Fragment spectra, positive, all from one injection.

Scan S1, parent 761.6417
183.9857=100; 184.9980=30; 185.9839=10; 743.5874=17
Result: Tentative composition C43H88N2O6P+. What was isolated is the M+2 isotope of that ion. RT 1337 s.

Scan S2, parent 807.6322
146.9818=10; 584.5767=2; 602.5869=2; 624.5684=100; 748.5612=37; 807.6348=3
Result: Tentatively the lipid SM 40:2;O2 (C45H89N2O6P, [M+Na]+). RT 1339 s.
Assigned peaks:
146.9818: C2H5NaO4P+
624.5684: C40H75NNaO2+
748.5612: C42H80NNaO6P+
807.6348: C45H89N2NaO6P+ precursor

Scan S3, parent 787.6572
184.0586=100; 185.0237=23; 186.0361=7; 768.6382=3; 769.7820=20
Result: Tentative composition C45H90N2O6P+. What was isolated is the M+2 isotope of that ion. RT 1345 s.

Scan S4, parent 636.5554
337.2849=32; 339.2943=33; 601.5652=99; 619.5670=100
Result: Tentative composition C39H74NO5+. A better scan would help confirm this. Some main peaks are unassigned, so the spectrum may be mixed. RT 1350 s.

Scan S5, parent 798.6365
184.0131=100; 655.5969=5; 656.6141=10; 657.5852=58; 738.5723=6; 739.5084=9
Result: Tentative composition C46H89NO7P+. A better scan would help confirm this. RT 1352 s.

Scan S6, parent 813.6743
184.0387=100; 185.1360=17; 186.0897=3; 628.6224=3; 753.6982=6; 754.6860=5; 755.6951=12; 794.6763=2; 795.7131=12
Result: Tentatively the lipid SM 42:3;O2 (C47H91N2O6P, [M+H]+). What was isolated is the M+2 isotope of that ion. RT 1352 s.

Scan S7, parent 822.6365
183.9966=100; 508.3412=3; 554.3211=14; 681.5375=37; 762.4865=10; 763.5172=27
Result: Tentative composition C48H89NO7P+. A better scan would help confirm this. Some main peaks are unassigned, so the spectrum may be mixed. RT 1354 s.

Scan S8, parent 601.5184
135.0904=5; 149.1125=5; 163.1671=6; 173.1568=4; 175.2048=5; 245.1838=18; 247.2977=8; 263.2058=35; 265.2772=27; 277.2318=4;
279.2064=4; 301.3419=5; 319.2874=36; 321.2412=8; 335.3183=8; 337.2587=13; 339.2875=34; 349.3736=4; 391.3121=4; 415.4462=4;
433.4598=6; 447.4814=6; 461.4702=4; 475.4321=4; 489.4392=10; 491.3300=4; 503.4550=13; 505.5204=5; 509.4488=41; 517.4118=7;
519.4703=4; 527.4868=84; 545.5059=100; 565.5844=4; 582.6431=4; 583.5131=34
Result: Tentative composition C39H69O4+. A better scan would help confirm this. RT 1355 s.

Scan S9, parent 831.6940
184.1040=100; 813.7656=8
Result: Tentative composition C47H96N2O7P+. A better scan would help confirm this. RT 1356 s.

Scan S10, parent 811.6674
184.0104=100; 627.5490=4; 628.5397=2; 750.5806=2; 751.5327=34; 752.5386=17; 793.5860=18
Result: Tentative composition C47H92N2O6P+. A better scan would help confirm this. RT 1359 s.

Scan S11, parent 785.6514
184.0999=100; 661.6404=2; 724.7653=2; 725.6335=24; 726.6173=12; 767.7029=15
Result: Probably SM 40:2;O2, C45H89N2O6P, as [M+H]+. RT 1359 s.
Assigned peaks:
184.0999: C12H12N2+•
725.6335: C43H86N2O4P+
726.6173: C43H85NO5P+

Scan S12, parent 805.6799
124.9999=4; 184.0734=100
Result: Tentative composition C45H94N2O7P+. RT 1359 s.
Assigned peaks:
124.9999: C2H6O4P+
184.0734: C5H15NO4P+

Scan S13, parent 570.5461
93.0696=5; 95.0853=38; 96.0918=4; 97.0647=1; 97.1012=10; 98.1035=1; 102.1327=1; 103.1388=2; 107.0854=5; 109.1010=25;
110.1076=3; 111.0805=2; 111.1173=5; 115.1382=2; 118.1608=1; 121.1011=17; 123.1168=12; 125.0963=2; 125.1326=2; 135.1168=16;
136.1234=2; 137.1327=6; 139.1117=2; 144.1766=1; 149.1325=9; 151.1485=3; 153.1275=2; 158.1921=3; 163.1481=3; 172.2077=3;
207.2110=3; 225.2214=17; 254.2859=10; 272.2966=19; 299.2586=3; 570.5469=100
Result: Tentative composition C35H72NO4+. A better scan would help confirm this. RT 1362 s.
Assigned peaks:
93.0696: C7H9+
95.0853: C7H11+
97.1012: C7H13+
107.0854: C8H11+
109.1010: C8H13+
111.0805: C7H11O+
111.1173: C8H15+
121.1011: C9H13+
123.1168: C9H15+
125.0963: C8H13O+
125.1326: C9H17+
135.1168: C10H15+
137.1327: C10H17+
139.1117: C9H15O+
149.1325: C11H17+
151.1485: C11H19+
153.1275: C10H17O+
163.1481: C12H19+
207.2110: C15H27+
225.2214: C15H29O+
299.2586: C18H35O3+
570.5469: C35H72NO4+ precursor

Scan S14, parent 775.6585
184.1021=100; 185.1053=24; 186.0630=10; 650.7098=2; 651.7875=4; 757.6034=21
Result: Tentative composition C44H90N2O6P+. What was isolated is the M+2 isotope of that ion. RT 1365 s.

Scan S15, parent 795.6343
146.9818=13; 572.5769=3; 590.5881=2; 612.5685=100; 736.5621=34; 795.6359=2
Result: Likely formula C44H89N2O6P ([M+Na]+, ion C44H89N2NaO6P+). Class: Sphingolipids. RT 1365 s.
Assigned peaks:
146.9818: C2H5NaO4P+
612.5685: C39H75NNaO2+
736.5621: C41H80NNaO6P+
795.6359: C44H89N2NaO6P+ precursor

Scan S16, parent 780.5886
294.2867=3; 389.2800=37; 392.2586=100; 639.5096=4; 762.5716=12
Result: Tentative composition C45H83NO7P+. RT 1367 s.
Assigned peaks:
389.2800: C21H42O4P+
392.2586: C26H34NO2+
639.5096: C38H72O5P+

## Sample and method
Organism or sample type: Homo sapiens
Acquired on: LTQ Velos ETD
Sample: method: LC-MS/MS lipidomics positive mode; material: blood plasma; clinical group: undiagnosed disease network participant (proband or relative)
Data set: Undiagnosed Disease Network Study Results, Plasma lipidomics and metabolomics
